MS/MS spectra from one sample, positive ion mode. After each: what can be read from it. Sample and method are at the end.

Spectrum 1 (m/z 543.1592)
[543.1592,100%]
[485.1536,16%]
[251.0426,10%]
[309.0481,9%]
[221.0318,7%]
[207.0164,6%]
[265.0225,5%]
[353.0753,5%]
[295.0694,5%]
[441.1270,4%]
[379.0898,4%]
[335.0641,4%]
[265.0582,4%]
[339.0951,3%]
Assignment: Candidate ion formulas, none certain: C19H32N2O14P+, score 0.17. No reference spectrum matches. CE 25.

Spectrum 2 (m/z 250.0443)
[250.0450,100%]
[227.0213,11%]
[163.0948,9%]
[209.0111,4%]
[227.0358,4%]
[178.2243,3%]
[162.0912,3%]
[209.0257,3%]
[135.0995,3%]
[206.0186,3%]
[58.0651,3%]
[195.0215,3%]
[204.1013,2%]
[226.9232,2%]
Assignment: Formula: undetermined. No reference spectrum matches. CE 20.

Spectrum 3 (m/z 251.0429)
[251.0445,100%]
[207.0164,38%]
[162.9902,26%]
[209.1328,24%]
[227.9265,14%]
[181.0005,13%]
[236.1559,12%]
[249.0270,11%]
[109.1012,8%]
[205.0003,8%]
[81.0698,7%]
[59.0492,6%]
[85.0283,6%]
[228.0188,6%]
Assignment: Losses from the precursor: C2H6O to 205.0003. Low-mass fragments fit 85.0283 C4H5O2+, 59.0492 C3H7O+. Formula: undetermined. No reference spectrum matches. CE 20.

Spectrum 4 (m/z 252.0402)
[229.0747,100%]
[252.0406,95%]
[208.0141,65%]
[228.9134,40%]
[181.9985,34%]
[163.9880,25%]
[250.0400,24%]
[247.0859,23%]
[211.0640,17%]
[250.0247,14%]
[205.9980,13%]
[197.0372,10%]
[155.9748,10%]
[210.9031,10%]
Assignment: Losses from the precursor: C2H6O to 205.9980. Formula: undetermined. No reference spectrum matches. CE 20.

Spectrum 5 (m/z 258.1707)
[212.1649,100%] C12H22NO2+
[194.1543,86%] C12H20NO+
[190.0164,39%]
[235.0252,21%]
[168.1749,21%] C11H22N+
[202.0165,20%]
[240.1599,14%] C13H22NO3+
[240.1964,14%]
[177.1280,13%] C12H17O+
[241.1541,12%]
[258.1709,12%] precursor
[236.0598,10%]
[89.0599,9%] C4H9O2+
[218.0495,8%]
Assignment: Ion formula probably C13H24NO4+. Likely class: Carboxylic acids and derivatives. (p = 0.57). CE 20.

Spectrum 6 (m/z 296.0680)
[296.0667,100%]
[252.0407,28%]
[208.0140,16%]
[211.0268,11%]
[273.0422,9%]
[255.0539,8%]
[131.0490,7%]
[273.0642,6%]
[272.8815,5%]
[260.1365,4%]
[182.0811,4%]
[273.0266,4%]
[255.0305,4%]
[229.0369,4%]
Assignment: Low-mass fragments fit 131.0490 C9H7O+. Formula: undetermined. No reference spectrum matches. CE 20.

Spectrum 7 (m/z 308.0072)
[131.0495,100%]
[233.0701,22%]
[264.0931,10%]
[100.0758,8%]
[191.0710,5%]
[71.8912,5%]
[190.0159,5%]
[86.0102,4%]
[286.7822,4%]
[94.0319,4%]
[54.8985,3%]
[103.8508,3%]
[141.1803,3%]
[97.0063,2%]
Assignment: Low-mass fragments fit 100.0758 C5H10NO+. Candidate ion formulas, none certain: C9H10NO9S+, score 0.11. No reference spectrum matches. CE 20.

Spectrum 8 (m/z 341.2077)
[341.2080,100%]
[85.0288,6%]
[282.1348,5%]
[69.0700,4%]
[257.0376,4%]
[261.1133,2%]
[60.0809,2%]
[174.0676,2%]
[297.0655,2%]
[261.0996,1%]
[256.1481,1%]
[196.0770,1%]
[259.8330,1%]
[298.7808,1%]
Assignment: Ion formula probably C17H29N2O5+. A better scan would help confirm this. CE 20.

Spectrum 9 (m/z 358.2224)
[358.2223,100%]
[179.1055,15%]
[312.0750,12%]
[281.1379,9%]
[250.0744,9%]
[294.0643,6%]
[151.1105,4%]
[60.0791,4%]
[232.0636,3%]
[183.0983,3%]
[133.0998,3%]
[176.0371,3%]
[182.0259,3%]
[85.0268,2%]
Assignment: Ion formula probably C18H32NO6+. CE 20.

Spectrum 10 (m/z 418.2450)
[305.1858,100%] C17H25N2O3+
[243.0659,22%] C14H11O4+
[306.1892,13%]
[114.0660,8%] C4H8N3O+
[180.1017,7%] C10H14NO2+
[149.0229,5%] C8H5O3+
[166.0858,4%]
[201.1228,4%]
[71.0850,3%]
[418.2452,3%] precursor
[85.1007,2%]
[207.1377,2%]
Assignment: Ion formula probably C21H32N5O4+. (p = 0.74). CE 20.

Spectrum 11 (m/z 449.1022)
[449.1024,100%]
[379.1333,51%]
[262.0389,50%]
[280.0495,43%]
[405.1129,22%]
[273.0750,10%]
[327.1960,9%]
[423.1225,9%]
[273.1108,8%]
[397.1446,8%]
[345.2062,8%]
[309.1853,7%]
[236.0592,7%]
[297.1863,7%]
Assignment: Losses from the precursor: CO2 to 405.1129. Formula: undetermined. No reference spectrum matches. CE 20.

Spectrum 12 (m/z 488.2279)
[312.1956,100%] C20H26NO2+
[157.0644,38%] C11H9O+
[488.2280,21%] precursor
[313.1986,16%]
[175.0750,16%] C11H11O2+
[313.1623,14%]
[294.1850,14%] C20H24NO+
[312.1205,13%] C15H20O7+•
[93.0694,11%] C7H9+
[174.0910,6%] C11H12NO+
[195.0800,4%]
[277.1433,4%]
[121.1007,3%]
[173.0595,3%]
Assignment: Ion formula probably C26H34NO8+. (p = 0.65). CE 20.

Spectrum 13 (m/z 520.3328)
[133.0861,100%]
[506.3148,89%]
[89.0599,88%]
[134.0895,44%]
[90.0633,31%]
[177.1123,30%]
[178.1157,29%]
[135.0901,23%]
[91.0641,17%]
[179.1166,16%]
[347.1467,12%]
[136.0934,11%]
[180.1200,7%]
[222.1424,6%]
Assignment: Likely undecaethylene glycol, OCCOCCOCCOCCOCCOCCOCCOCCOCCOCCOCCO (C22H46O12, [M+NH4]+). CE 20.

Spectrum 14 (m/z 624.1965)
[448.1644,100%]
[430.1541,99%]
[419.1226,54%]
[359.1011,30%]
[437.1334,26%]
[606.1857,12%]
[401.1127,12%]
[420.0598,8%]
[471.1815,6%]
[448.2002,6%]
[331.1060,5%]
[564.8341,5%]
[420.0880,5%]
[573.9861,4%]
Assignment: Losses from the precursor: H2O to 606.1857, C6H8O6 to 448.1644. Formula: undetermined. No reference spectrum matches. CE 20.

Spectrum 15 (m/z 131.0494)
[103.0544,100%] C8H7+
[131.0494,17%] precursor
[117.0443,12%]
[95.0494,7%]
[91.0545,5%]
[108.0391,4%]
[125.9613,3%]
[106.0380,2%]
[100.0760,2%]
Assignment: Ion formula C9H7O+; adduct and structure open. A better scan would help confirm this. (p = 0.98). CE 25.
Possible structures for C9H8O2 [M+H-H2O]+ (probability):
Cinnamic acid, O=C(O)C=Cc1ccccc1: 0.30
something else: 0.70

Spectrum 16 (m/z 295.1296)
[180.1025,100%] C10H14NO2+
[120.0812,94%] C8H10N+
[235.1083,47%] C12H15N2O3+
[70.0290,19%] C3H4NO+
[244.8869,15%]
[228.0005,13%]
[246.0115,13%]
[84.9599,10%]
[218.0814,8%] C12H12NO3+
[249.1244,7%] C13H17N2O3+
[253.0389,7%]
[178.2253,7%]
[149.0966,6%] C10H13O+
[189.1032,6%] C11H13N2O+
Assignment: [M+H]+ of C14H18N2O5; probably Aspartame, COC(=O)C(Cc1ccccc1)NC(=O)C(N)CC(=O)O or a near isomer. Likely class: Carboxylic acids and derivatives. (p = 0.70). CE 25.
Possible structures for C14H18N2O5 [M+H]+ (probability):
Aspartame, COC(=O)C(Cc1ccccc1)NC(=O)C(N)CC(=O)O: 0.32
something else: 0.68

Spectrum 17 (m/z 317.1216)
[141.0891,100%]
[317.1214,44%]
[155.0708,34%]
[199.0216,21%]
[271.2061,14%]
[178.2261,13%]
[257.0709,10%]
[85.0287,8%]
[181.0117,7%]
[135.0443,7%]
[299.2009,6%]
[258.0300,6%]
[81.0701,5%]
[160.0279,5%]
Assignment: Losses from the precursor: C6H8O6 to 141.0891. Low-mass fragments fit 155.0708 C8H11O3+, 85.0287 C4H5O2+, 81.0701 C6H9+. Formula: undetermined. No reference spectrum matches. CE 25.

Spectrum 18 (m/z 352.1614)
[288.1628,100%] C14H26NO3S+
[100.0759,88%] C5H10NO+
[123.0806,34%] C8H11O+
[171.0840,26%] C9H15OS+
[176.0704,24%] C10H10NO2+
[118.0862,16%] C5H12NO2+
[85.0284,12%] C4H5O2+
[95.0854,11%] C7H11+
[255.0542,11%]
[270.1522,11%] C14H24NO2S+
[235.0821,10%] C10H19O2S2+
[191.1064,10%] C12H15O2+
[130.0652,9%] C9H8N+
[277.0758,8%]
Assignment: Ion formula probably C15H30NO4S2+. (p = 0.69). CE 25.

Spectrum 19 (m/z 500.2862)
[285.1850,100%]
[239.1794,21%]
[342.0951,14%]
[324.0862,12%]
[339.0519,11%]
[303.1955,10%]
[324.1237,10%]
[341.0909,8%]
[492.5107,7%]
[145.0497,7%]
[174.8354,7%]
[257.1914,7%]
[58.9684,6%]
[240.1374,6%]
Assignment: Ion formula probably C25H42NO9+. Some main peaks are unassigned, so the spectrum may be mixed. CE 25.

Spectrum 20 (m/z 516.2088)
[340.1755,100%] C17H26NO6+
[516.2095,87%] precursor
[226.1078,66%] C11H16NO4+
[208.0969,9%] C11H14NO3+
[214.1073,7%] C10H16NO4+
[340.1519,7%]
[296.2660,5%]
[239.9875,5%]
[275.8730,4%]
[157.9791,4%]
[76.0517,4%]
[250.1078,4%] C13H16NO4+
[164.0527,4%]
[318.7108,4%]
Assignment: Ion formula probably C23H34NO12+. (p = 0.62). CE 25.

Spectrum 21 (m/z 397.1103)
[89.0599,100%] C4H9O2+
[87.0442,58%] C4H7O2+
[73.0648,16%] C4H9O+
[59.0491,9%] C3H7O+
[56.9648,8%]
[103.0541,7%] C8H7+
[91.0543,6%] C7H7+
[131.0489,6%] C9H7O+
[117.0698,5%] C9H9+
[69.0335,5%] C4H5O+
[105.0696,5%] C8H9+
[375.9839,4%]
[172.9526,4%]
[312.9176,4%]
Assignment: Ion formula probably C16H22NaO10+. A better scan would help confirm this. (p = 0.78). CE 60.

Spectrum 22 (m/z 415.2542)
[89.0599,100%] C4H9O2+
[87.0442,8%] C4H7O2+
[56.9648,6%]
[194.9487,3%]
[257.0696,3%]
[176.9382,3%]
[133.0858,3%]
[199.9901,2%]
[117.0850,2%]
[73.0649,2%]
Assignment: [M+H]+ of C18H38O10; best candidate, uncertain: Nonaethylene glycol, OCCOCCOCCOCCOCCOCCOCCOCCOCCO. Likely class: Organooxygen compounds. (p = 0.61). CE 60.
Possible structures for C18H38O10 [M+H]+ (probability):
Nonaethylene glycol, OCCOCCOCCOCCOCCOCCOCCOCCOCCO: 0.61
something else: 0.39

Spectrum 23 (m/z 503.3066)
[89.0599,100%] C4H9O2+ (piece *CCOCCO)
[87.0443,15%] C4H7O2+
[261.0908,4%]
[59.0491,3%]
[56.9647,3%]
[466.1114,2%]
[133.0858,2%]
[242.1060,2%]
[163.0275,2%]
[298.0714,2%]
Assignment: Likely undecaethylene glycol, OCCOCCOCCOCCOCCOCCOCCOCCOCCOCCOCCO (C22H46O12, [M+H]+). Likely class: Organooxygen compounds. (p = 0.81). CE 60.
Possible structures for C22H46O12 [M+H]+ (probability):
undecaethylene glycol, OCCOCCOCCOCCOCCOCCOCCOCCOCCOCCOCCO: 0.81
something else: 0.19

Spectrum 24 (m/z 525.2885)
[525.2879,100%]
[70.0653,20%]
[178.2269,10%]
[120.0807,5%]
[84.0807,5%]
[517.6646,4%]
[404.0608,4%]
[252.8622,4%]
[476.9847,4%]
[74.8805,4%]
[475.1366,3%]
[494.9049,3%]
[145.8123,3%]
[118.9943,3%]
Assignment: Low-mass fragments fit 120.0807 C8H10N+, 84.0807 C5H10N+, 70.0653 C4H8N+. Formula: undetermined. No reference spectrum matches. CE 60.

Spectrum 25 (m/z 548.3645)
[89.0599,100%] C4H9O2+
[87.0441,14%] C4H7O2+
[133.0853,8%] C6H13O3+
[384.8708,7%]
[65.0807,7%]
[538.4797,7%]
[193.0653,7%] C14H9O+
[384.2443,7%]
[238.8710,7%]
[493.7574,6%]
[538.0732,6%]
[114.9678,6%]
[389.3372,6%]
[388.1160,6%]
Assignment: Ion formula probably C24H54NO12+. This spectrum alone may not be enough to confirm it. (p = 0.79). CE 60.

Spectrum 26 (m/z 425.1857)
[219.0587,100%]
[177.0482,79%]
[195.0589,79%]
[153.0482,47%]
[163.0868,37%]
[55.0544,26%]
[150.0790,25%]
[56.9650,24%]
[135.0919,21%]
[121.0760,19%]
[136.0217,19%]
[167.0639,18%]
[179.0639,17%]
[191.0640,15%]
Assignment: Low-mass fragments fit 135.0919 C8H11N2+, 121.0760 C7H9N2+, 55.0544 C4H7+. Candidate ion formulas, none certain: C19H29N4O5S+, score 0.24. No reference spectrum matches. CE 80.

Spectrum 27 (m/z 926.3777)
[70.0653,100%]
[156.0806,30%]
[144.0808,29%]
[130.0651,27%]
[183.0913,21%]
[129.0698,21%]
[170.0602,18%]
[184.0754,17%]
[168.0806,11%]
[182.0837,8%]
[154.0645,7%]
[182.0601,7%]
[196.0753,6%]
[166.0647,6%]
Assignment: Low-mass fragments fit 156.0806 C11H10N+, 144.0808 C10H10N+, 130.0651 C9H8N+, 129.0698 C10H9+, 70.0653 C4H8N+. Formula: undetermined. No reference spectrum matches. CE 80.

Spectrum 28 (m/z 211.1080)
[211.1079,100%] precursor
[70.0653,3%] C4H8N+
[134.0967,2%] C9H12N+
[187.9836,2%]
[86.0603,1%] C4H8NO+
[168.9465,1%]
[150.9358,1%]
[193.1226,1%]
[200.9188,1%]
[147.1169,1%]
Assignment: Ion C10H15N2O3+, likely [M+H]+ of C10H14N2O3; structure open. Likely class: Carboxylic acids and derivatives. (p = 0.87). CE 15.
Possible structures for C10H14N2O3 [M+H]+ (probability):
Cyclic-Pro-hyp, O=C1C2CC(O)CN2C(=O)C2CCCN12: 0.39
C=CCC1C(=O)N2CCCC2C(=O)N1O: 0.03
something else: 0.58

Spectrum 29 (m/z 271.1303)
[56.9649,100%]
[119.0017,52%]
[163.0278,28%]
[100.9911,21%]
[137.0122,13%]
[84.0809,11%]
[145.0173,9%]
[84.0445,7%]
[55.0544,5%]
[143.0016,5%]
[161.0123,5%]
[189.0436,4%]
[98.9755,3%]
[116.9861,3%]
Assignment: Low-mass fragments fit 84.0809 C5H10N+, 84.0445 C4H6NO+, 55.0544 C4H7+. Formula: undetermined. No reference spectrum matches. CE 80.

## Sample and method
Organism listed for the study: Homo sapiens
Data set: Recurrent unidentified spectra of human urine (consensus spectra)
